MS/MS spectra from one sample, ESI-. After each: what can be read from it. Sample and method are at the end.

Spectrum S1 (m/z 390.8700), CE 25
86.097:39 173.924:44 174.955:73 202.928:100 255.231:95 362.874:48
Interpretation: Likely inorganic or metal-containing ion. The spectrum may be mixed. Elutes at 23.3 min.

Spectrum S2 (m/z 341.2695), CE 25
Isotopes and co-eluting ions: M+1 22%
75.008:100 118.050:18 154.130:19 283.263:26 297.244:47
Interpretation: Composition C20H37O4-; not identified further. A better scan would help confirm this. Elutes at 23.4 min.

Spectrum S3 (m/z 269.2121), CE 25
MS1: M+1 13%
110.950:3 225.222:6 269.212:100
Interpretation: Tentative composition C16H29O3-. A better scan would help confirm this. Elutes at 23.3 min.
Annotated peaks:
  225.222: C15H29O- (loss of CO2)
  269.212: precursor

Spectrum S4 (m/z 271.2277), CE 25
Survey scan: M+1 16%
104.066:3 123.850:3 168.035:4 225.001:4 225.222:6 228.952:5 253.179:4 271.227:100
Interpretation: Tentative composition C16H31O3-. Elutes at 23.4 min.

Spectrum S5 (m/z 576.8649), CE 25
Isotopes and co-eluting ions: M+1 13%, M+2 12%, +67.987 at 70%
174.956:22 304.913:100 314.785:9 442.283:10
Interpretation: Likely inorganic or metal-containing ion. Elutes at 23.4 min.

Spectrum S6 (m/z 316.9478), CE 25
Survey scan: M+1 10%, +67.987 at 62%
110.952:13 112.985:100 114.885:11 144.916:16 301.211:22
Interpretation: Likely inorganic or metal-containing ion. Elutes at 23.3 min.

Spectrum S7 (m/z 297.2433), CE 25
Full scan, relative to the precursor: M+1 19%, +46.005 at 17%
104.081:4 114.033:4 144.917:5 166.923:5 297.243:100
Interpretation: Tentative composition C18H33O3-. Elutes at 23.3 min.

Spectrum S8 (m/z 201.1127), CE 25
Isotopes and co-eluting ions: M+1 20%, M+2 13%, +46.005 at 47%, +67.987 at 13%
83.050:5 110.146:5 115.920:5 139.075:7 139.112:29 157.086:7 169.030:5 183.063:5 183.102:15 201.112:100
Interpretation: Composition C10H17O4-; not identified further. A better scan would help confirm this. Elutes at 23.4 min.
Annotated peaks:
  83.050: C5H7O-
  139.112: C9H15O- (loss of CH2O3)
  183.102: C10H15O3- (loss of H2O)
  201.112: precursor

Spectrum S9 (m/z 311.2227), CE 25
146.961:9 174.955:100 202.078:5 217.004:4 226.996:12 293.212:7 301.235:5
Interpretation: Tentative composition C18H31O4-. Some main peaks are unassigned, so the spectrum may be mixed. The spectrum may be mixed. Elutes at 23.4 min.

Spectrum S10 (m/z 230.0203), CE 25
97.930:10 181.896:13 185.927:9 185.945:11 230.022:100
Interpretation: Likely inorganic or metal-containing ion. The spectrum may be mixed. Elutes at 23.4 min.

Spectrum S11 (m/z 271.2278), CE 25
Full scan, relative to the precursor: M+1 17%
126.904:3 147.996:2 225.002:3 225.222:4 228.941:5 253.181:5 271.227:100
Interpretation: Tentative composition C16H31O3-. Elutes at 23.3 min.

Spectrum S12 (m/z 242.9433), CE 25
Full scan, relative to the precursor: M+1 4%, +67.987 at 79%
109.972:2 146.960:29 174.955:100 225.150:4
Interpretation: Likely inorganic or metal-containing ion. A better scan would help confirm this. Elutes at 23.4 min.

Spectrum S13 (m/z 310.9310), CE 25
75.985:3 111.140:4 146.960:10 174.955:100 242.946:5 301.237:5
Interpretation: Likely inorganic or metal-containing ion. The spectrum may be mixed. Elutes at 23.3 min.

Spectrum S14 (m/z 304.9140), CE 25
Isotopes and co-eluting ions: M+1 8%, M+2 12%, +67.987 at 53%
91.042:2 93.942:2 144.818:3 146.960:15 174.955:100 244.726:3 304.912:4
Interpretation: Likely inorganic or metal-containing ion. Elutes at 23.4 min.

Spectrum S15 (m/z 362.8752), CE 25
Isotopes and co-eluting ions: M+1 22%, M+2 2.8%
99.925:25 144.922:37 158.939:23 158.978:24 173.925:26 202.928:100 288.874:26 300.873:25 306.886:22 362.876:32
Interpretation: Likely inorganic or metal-containing ion. Elutes at 23.4 min.

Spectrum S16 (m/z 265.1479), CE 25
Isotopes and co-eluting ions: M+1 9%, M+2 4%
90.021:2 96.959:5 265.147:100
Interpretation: Likely inorganic or metal-containing ion. A better scan would help confirm this. Elutes at 23.3 min.

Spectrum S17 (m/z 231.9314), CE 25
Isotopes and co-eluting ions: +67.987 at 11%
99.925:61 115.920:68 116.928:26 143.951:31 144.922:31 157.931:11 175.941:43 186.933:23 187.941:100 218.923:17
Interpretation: Likely inorganic or metal-containing ion. Elutes at 23.4 min.

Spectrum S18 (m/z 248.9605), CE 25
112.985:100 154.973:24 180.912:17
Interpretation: Likely inorganic or metal-containing ion. The spectrum may be mixed. Elutes at 23.4 min.

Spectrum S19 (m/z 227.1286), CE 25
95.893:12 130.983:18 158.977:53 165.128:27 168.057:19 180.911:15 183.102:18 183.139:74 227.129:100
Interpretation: Tentatively the lipid FA 12:2;O2 (C12H20O4, [M-H]-). The spectrum may be mixed. Elutes at 23.4 min.
Annotated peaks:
  165.128: C11H17O- (loss of CH2O3)
  183.102: C10H15O3- (loss of C2H4O)
  183.139: C11H19O2- (loss of CO2)
  227.129: precursor

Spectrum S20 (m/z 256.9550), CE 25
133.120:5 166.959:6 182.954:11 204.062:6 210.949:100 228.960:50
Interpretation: Likely inorganic or metal-containing ion. The spectrum may be mixed. Elutes at 23.3 min.

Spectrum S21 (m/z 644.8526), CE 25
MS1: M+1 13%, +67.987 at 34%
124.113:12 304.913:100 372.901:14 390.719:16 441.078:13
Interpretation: Likely inorganic or metal-containing ion. Elutes at 23.3 min.

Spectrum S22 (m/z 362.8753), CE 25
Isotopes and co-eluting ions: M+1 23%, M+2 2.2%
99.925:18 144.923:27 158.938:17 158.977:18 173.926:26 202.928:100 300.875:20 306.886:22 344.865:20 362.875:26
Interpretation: Likely inorganic or metal-containing ion. Elutes at 23.3 min.

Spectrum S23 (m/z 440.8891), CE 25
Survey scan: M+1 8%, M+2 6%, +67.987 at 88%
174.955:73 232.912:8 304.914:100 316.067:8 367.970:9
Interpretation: Likely inorganic or metal-containing ion. Elutes at 23.3 min.

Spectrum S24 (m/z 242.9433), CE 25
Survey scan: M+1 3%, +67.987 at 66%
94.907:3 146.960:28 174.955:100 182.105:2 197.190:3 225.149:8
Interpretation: Likely inorganic or metal-containing ion. A better scan would help confirm this. Elutes at 23.3 min.

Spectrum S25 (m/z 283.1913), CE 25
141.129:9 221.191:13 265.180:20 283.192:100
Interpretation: Tentatively the lipid FA 16:2;O2 (C16H28O4, [M-H]-). The spectrum may be mixed. Elutes at 23.3 min.
Annotated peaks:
  141.129: C9H17O-
  221.191: C15H25O- (loss of CH2O3)
  265.180: C16H25O3- (loss of H2O)
  283.192: precursor

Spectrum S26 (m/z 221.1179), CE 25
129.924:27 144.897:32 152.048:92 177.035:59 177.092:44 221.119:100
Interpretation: Tentative composition C13H17O3-. The spectrum may be mixed. Elutes at 23.4 min.
Annotated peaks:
  152.048: C8H8O3-•
  177.092: C11H13O2- (loss of C2H4O)
  221.119: precursor

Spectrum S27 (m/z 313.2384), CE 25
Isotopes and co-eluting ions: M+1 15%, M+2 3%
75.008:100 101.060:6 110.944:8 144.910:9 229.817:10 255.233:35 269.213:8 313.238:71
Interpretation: Likely formula C18H34O4 ([M-H]-, ion C18H33O4-). Elutes at 23.3 min.

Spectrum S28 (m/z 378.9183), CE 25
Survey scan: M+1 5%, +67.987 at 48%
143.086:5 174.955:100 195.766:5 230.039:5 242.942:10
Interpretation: Likely inorganic or metal-containing ion. Elutes at 23.3 min.

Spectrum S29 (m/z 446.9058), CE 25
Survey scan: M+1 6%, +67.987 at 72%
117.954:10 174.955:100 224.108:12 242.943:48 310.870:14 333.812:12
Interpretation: Likely inorganic or metal-containing ion. Elutes at 23.3 min.

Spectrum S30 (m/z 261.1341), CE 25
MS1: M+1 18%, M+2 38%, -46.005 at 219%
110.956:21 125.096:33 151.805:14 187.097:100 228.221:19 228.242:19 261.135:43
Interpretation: Composition C12H21O6-; not identified further. A better scan would help confirm this. Elutes at 23.3 min.
Annotated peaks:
  125.096: C8H13O-
  187.097: C9H15O4- (loss of C3H6O2)
  261.135: precursor

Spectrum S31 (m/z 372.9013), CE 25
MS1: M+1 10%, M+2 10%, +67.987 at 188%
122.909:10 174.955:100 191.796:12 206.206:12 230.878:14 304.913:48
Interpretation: Likely inorganic or metal-containing ion. A better scan would help confirm this. Elutes at 23.4 min.

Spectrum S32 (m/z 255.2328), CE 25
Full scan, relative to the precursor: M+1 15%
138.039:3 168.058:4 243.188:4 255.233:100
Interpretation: Tentative composition C16H31O2-. May be an in-source fragment. Elutes at 23.4 min.

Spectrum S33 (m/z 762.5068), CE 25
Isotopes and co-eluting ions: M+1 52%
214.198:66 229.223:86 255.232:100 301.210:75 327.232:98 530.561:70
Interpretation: Tentative composition C43H73NO8P-. A better scan would help confirm this. Elutes at 23.3 min.

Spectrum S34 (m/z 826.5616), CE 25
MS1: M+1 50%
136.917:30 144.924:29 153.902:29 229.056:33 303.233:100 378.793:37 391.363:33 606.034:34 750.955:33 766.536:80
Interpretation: Tentative composition C45H81NO10P-. Some main peaks are unassigned, so the spectrum may be mixed. Elutes at 23.4 min.

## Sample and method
Source: Mus musculus
MS platform: Thermo Q Exactive Plus Orbitrap
Study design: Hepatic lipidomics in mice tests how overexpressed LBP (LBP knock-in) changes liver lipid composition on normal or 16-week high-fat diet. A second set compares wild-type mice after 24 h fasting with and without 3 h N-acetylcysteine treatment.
Material: liver
Genotype: wild type
Method: negative mode, reversed phase C18
Treatment: 24 h fasting, no NAC
This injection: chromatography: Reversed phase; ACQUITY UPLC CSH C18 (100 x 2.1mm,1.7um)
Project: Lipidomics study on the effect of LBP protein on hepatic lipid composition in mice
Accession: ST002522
